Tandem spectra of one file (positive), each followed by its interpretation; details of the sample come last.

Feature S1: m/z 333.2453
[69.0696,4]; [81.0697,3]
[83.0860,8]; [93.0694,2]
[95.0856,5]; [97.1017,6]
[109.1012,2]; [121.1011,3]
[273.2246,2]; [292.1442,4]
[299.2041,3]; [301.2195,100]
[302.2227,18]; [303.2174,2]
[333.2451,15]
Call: Neutral losses: CH4O to 301.2195. Ranked ion formulas (unconfirmed): C18H37O3S+ (score 0.82, explains 71%). The first would be C18H36O3S as [M+H]+. If C18H37O3S+: peaks explained: 301.2195 C17H33O2S+, 97.1017 C7H13+, 95.0856 C7H11+, 83.0860 C6H11+, 69.0696 C5H9+. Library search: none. RT = 13.6 min

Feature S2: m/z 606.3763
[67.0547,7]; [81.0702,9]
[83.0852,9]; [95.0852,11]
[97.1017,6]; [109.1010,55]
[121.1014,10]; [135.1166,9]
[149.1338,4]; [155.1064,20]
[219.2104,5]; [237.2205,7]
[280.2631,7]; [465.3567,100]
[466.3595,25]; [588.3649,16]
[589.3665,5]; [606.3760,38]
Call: Tentative composition C30H57NO9P+. RT = 13.6 min.
Fragment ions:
- 67.0547 C5H7+
- 81.0702 C6H9+
- 83.0852 C6H11+
- 95.0852 C7H11+
- 97.1017 C7H13+
- 109.1010 C8H13+
- 121.1014 C9H13+
- 135.1166 C10H15+
- 155.1064 C9H15O2+
- 219.2104 C16H27+
- 237.2205 C16H29O+
- 280.2631 C18H34NO+
- 465.3567 C28H49O5+
- 588.3649 C30H55NO8P+
- 606.3760 precursor

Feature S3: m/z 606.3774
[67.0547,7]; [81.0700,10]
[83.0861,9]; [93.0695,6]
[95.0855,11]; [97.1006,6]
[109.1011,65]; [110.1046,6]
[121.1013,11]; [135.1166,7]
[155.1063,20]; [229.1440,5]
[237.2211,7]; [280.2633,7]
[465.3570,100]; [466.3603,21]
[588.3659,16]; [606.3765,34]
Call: Tentative composition C30H57NO9P+. RT = 13.6 min.
Fragment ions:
- 67.0547 C5H7+
- 81.0700 C6H9+
- 83.0861 C6H11+
- 93.0695 C7H9+
- 95.0855 C7H11+
- 97.1006 C7H13+
- 109.1011 C8H13+
- 121.1013 C9H13+
- 135.1166 C10H15+
- 155.1063 C9H15O2+
- 229.1440 C12H21O4+
- 237.2211 C16H29O+
- 280.2633 C18H34NO+
- 465.3570 C28H49O5+
- 588.3659 C30H55NO8P+
- 606.3765 precursor

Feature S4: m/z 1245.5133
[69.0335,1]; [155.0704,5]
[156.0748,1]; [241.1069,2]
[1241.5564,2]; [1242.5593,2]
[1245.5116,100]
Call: Fragments with one fitting formula: 155.0704 C8H11O3+, 69.0335 C4H5O+. Formula: undetermined. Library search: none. RT = 13.7 min

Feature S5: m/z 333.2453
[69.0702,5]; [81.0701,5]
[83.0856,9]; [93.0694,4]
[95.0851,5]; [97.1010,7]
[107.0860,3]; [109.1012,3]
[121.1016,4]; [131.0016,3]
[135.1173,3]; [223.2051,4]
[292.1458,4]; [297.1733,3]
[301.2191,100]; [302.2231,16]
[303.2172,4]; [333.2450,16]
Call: Neutral losses: CH4O to 301.2191. Ranked ion formulas (unconfirmed): C18H37O3S+ (score 0.69, explains 68%). The first would be C18H36O3S as [M+H]+. If C18H37O3S+: main product ions: 301.2191 C17H33O2S+, 223.2051 C15H27O+, 121.1016 C9H13+, 97.1010 C7H13+, 95.0851 C7H11+, 83.0856 C6H11+, 81.0701 C6H9+, 69.0702 C5H9+. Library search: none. RT = 13.8 min

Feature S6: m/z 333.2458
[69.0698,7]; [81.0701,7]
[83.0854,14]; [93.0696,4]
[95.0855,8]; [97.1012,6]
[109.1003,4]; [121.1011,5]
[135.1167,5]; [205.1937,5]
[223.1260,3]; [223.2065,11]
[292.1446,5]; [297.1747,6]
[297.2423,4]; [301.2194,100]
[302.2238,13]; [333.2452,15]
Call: Neutral losses: CH4O to 301.2194. Fragments with one fitting formula: 121.1011 C9H13+, 97.1012 C7H13+, 95.0855 C7H11+, 83.0854 C6H11+, 81.0701 C6H9+, 69.0698 C5H9+. Ranked ion formulas (unconfirmed): C18H37O3S+ (score 0.25, explains 62%). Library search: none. RT = 13.8 min

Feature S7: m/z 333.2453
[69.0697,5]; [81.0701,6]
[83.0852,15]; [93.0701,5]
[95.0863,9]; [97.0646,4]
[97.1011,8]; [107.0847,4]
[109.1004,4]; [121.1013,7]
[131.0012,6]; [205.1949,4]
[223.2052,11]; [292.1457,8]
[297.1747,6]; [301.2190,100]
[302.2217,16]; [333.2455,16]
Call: Neutral losses: CH4O to 301.2190. Ranked ion formulas (unconfirmed): C18H37O3S+ (score 0.56, explains 63%). The first would be C18H36O3S as [M+H]+. If C18H37O3S+: peaks explained: 301.2190 C17H33O2S+, 223.2052 C15H27O+, 205.1949 C15H25+, 121.1013 C9H13+, 109.1004 C8H13+, 107.0847 C8H11+, 97.1011 C7H13+, 97.0646 C6H9O+, 95.0863 C7H11+, 93.0701 C7H9+, 83.0852 C6H11+, 81.0701 C6H9+, 69.0697 C5H9+. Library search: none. RT = 13.8 min

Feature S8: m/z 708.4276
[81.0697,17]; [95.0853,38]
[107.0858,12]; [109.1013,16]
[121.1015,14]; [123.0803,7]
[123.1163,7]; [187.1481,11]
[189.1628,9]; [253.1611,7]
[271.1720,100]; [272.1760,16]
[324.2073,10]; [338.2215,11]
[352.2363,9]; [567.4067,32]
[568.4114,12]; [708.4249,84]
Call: Fragments with one fitting formula: 123.1163 C9H15+, 123.0803 C8H11O+, 121.1015 C9H13+, 109.1013 C8H13+, 107.0858 C8H11+, 95.0853 C7H11+, 81.0697 C6H9+. Formula: undetermined. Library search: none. RT = 13.9 min

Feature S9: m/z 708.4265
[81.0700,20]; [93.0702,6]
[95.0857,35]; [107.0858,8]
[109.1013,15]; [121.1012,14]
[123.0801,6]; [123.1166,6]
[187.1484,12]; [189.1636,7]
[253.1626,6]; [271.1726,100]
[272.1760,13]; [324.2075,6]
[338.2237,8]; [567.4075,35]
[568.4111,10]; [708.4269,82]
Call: Neutral losses: C2H8NO4P to 567.4075. Fragments with one fitting formula: 123.1166 C9H15+, 123.0801 C8H11O+, 121.1012 C9H13+, 109.1013 C8H13+, 107.0858 C8H11+, 95.0857 C7H11+, 93.0702 C7H9+, 81.0700 C6H9+. Formula: undetermined. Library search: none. RT = 13.9 min

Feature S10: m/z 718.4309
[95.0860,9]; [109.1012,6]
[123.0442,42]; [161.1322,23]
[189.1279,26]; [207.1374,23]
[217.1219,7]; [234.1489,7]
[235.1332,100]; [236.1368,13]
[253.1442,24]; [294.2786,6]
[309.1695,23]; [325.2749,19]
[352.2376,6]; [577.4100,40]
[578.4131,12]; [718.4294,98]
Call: Fragments with one fitting formula: 161.1322 C12H17+, 123.0442 C7H7O2+, 109.1012 C8H13+, 95.0860 C7H11+. Formula: undetermined. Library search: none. RT = 13.9 min

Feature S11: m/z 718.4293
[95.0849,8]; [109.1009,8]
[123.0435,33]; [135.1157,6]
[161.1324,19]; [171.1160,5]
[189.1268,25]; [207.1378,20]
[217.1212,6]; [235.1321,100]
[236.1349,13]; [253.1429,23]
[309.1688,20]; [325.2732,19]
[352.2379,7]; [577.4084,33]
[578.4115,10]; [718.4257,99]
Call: Fragments with one fitting formula: 161.1324 C12H17+, 123.0435 C7H7O2+, 109.1009 C8H13+, 95.0849 C7H11+. Formula: undetermined. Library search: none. RT = 14.0 min

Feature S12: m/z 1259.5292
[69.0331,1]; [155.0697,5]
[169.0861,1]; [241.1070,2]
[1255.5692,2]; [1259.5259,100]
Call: Fragments with one fitting formula: 169.0861 C9H13O3+, 69.0331 C4H5O+. Formula: undetermined. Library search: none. RT = 14.0 min

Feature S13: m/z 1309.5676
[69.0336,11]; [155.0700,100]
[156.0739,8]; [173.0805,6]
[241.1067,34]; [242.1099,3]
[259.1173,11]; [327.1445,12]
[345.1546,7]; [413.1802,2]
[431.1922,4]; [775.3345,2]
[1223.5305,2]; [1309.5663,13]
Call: Tentative composition C60H93O31+. (p = 0.62). RT = 14.1 min.
Chance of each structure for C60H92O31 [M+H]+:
- CC(O)CC(=O)OC(C)CC(=O)OC(C)CC(=O)OC(C)CC(=O)OC(C)CC(=O)OC(C)CC(=O)OC(C)CC(=O)OC(C)CC(=O)OC(C)CC(=O)OC(C)CC(=O)OC(C)CC(=O)OC(C)CC(=O)OC(C)CC(=O)OC(C)CC(=O)OC(C)CC(=O)O (in silico) 0.18
- something else 0.82
Fragment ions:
- 69.0336 C4H5O+
- 155.0700 C8H11O3+
- 173.0805 C8H13O4+
- 241.1067 C12H17O5+
- 259.1173 C12H19O6+
- 327.1445 C16H23O7+
- 345.1546 C16H25O8+
- 431.1922 C20H31O10+
- 1309.5663 precursor

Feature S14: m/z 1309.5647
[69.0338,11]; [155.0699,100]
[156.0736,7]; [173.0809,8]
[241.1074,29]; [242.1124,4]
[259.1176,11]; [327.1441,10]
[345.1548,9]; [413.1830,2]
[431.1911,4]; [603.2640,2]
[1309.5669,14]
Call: Tentative composition C60H93O31+. (p = 0.62). RT = 14.1 min.
Chance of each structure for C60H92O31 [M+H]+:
- CC(O)CC(=O)OC(C)CC(=O)OC(C)CC(=O)OC(C)CC(=O)OC(C)CC(=O)OC(C)CC(=O)OC(C)CC(=O)OC(C)CC(=O)OC(C)CC(=O)OC(C)CC(=O)OC(C)CC(=O)OC(C)CC(=O)OC(C)CC(=O)OC(C)CC(=O)OC(C)CC(=O)O (in silico) 0.18
- something else 0.82
Fragment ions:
- 69.0338 C4H5O+
- 155.0699 C8H11O3+
- 173.0809 C8H13O4+
- 241.1074 C12H17O5+
- 259.1176 C12H19O6+
- 327.1441 C16H23O7+
- 345.1548 C16H25O8+
- 431.1911 C20H31O10+
- 1309.5669 precursor

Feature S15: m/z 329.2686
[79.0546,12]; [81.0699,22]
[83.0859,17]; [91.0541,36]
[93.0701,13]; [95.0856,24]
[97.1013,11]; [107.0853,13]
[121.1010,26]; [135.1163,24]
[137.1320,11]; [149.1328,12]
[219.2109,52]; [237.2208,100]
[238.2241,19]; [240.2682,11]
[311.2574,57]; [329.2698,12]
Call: Probably MG 16:1, C19H36O4, as [M+H]+. (p = 0.77). RT = 14.2 min.
Fragment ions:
- 79.0546 C6H7+
- 81.0699 C6H9+
- 83.0859 C6H11+
- 91.0541 C7H7+
- 93.0701 C7H9+
- 95.0856 C7H11+
- 97.1013 C7H13+
- 107.0853 C8H11+
- 121.1010 C9H13+
- 135.1163 C10H15+
- 137.1320 C10H17+
- 149.1328 C11H17+
- 219.2109 C16H27+
- 237.2208 C16H29O+
- 311.2574 C19H35O3+
- 329.2698 precursor

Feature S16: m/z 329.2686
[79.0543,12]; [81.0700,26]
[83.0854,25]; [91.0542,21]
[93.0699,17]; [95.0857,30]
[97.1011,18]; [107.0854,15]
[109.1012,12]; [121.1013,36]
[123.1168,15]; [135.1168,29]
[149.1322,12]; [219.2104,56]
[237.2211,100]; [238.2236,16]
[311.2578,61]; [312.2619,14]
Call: Probably MG 16:1, C19H36O4, as [M+H]+. (p = 0.77). RT = 14.2 min.
Fragment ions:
- 79.0543 C6H7+
- 81.0700 C6H9+
- 83.0854 C6H11+
- 91.0542 C7H7+
- 93.0699 C7H9+
- 95.0857 C7H11+
- 97.1011 C7H13+
- 107.0854 C8H11+
- 109.1012 C8H13+
- 121.1013 C9H13+
- 123.1168 C9H15+
- 135.1168 C10H15+
- 149.1322 C11H17+
- 219.2104 C16H27+
- 237.2211 C16H29O+
- 311.2578 C19H35O3+

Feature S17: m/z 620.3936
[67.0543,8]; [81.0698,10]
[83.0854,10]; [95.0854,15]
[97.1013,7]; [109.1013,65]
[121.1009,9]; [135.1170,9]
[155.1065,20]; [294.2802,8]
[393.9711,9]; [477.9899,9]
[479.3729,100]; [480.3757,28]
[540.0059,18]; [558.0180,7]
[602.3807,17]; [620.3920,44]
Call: Ranked ion formulas (unconfirmed): C38H54NO6+ (score 0.76, explains 68%); C31H59NO9P+ (score 0.21, explains 66%). If C38H54NO6+: fragment formulas: 155.1065 C9H15O2+, 135.1170 C10H15+, 121.1009 C9H13+, 109.1013 C8H13+, 97.1013 C7H13+, 95.0854 C7H11+, 83.0854 C6H11+, 81.0698 C6H9+, 67.0543 C5H7+. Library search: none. RT = 14.3 min

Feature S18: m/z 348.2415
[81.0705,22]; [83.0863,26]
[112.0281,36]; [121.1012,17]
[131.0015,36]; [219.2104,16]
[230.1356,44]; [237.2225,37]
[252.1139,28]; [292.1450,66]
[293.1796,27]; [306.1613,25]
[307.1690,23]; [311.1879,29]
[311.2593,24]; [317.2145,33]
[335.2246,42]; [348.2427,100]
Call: Fragments with one fitting formula: 121.1012 C9H13+. Formula: undetermined. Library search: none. RT = 14.3 min

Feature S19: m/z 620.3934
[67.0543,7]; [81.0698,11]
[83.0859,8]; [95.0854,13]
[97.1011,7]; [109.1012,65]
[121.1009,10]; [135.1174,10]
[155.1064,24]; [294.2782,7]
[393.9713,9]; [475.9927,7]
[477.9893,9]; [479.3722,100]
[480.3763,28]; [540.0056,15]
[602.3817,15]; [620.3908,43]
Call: Tentative composition C38H54NO6+. This spectrum alone may not be enough to confirm it. RT = 14.3 min

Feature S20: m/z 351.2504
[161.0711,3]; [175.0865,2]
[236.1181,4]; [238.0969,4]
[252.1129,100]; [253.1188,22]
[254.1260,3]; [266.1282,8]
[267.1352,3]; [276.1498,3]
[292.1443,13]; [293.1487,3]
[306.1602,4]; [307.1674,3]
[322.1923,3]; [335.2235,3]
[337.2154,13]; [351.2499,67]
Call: The ion is C19H36NaO4+. This ion alone may not settle the call. Much of the strong signal is not assigned to this ion. RT = 14.3 min

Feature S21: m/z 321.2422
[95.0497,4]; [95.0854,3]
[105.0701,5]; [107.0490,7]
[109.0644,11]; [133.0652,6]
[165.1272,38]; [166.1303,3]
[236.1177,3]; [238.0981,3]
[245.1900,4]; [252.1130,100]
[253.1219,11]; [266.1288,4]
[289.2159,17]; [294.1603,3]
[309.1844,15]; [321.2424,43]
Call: Tentative composition C20H33O3+. Much of the strong signal is not assigned to this ion. RT = 14.3 min

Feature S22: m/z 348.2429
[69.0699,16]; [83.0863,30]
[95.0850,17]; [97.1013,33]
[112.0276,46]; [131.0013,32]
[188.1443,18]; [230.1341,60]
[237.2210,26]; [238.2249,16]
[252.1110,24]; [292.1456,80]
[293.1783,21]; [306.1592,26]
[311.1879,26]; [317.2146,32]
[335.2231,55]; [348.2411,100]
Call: Fragments with one fitting formula: 97.1013 C7H13+, 95.0850 C7H11+, 69.0699 C5H9+. Formula: undetermined. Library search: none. RT = 14.3 min

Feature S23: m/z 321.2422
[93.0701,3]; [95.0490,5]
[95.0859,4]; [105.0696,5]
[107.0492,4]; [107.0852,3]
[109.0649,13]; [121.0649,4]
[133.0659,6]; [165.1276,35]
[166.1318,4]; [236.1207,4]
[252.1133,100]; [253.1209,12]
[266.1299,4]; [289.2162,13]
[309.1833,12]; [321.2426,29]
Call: Tentative composition C20H33O3+. Much of the strong signal is not assigned to this ion. RT = 14.3 min

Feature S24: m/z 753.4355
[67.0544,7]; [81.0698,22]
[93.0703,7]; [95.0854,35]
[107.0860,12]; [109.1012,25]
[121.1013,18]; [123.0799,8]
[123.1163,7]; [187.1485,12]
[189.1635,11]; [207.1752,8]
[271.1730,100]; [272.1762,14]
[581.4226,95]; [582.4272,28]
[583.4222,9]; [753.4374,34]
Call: Fragments with one fitting formula: 123.1163 C9H15+, 123.0799 C8H11O+, 121.1013 C9H13+, 109.1012 C8H13+, 107.0860 C8H11+, 95.0854 C7H11+, 93.0703 C7H9+, 81.0698 C6H9+, 67.0544 C5H7+. Formula: undetermined. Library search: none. RT = 14.4 min

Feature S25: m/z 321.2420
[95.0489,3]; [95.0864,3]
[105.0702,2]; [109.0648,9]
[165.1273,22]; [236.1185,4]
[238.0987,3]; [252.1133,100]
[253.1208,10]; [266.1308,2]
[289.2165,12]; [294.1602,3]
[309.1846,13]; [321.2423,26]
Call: Tentative composition C20H33O3+. Much of the strong signal is not assigned to this ion. RT = 14.4 min

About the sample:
Sample origin: Pseudoalteromonas
Acquired on: impact II
Extract: dried (lyophilized) material
Material: bacterial culture from coral isolate
Accession: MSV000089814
